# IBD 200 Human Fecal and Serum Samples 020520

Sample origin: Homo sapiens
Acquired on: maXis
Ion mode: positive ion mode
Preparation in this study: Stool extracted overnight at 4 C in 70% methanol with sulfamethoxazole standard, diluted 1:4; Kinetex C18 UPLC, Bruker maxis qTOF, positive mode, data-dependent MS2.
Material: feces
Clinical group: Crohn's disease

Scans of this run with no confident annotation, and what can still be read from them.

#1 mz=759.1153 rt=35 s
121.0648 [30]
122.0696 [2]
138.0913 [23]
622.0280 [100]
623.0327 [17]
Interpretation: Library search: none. Formula: undetermined. Small ions: 138.0913 C8H12NO+, 121.0648 C8H9O+.

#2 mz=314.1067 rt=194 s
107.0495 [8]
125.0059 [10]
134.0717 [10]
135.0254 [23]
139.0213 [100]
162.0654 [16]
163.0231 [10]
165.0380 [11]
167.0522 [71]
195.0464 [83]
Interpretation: Best ion formula, uncertain: C14H20NO5S+.
Peak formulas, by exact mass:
107.0495 C7H7O+
125.0059 C6H5OS+
135.0254 C8H7S+
139.0213 C7H7OS+
167.0522 C9H11OS+

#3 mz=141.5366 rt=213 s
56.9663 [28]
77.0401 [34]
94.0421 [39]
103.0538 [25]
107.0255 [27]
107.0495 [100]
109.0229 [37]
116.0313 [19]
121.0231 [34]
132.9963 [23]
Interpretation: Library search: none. Formula: undetermined.

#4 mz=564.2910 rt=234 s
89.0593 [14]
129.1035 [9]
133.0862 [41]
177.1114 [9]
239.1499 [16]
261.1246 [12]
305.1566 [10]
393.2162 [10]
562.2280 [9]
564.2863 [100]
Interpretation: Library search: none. Formula: undetermined. Small ions: 133.0862 C6H13O3+, 89.0593 C4H9O2+. Often a marker: 133.0862 (polyethylene glycol unit), 89.0593 (polyethylene glycol unit); isomers are possible.

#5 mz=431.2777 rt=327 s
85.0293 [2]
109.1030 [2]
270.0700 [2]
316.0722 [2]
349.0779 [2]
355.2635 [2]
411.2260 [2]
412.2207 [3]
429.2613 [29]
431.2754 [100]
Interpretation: Composition C24H40NaO5+; not identified further.

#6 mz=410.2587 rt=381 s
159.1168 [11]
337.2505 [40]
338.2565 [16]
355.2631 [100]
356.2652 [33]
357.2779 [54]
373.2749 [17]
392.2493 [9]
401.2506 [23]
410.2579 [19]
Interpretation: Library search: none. Formula: undetermined. Small ions: 159.1168 C12H15+.

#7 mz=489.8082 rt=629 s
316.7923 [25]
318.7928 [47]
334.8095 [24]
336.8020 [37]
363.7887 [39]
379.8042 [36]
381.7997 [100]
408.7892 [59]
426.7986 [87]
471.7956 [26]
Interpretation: Reads as inorganic or metal-containing ion.
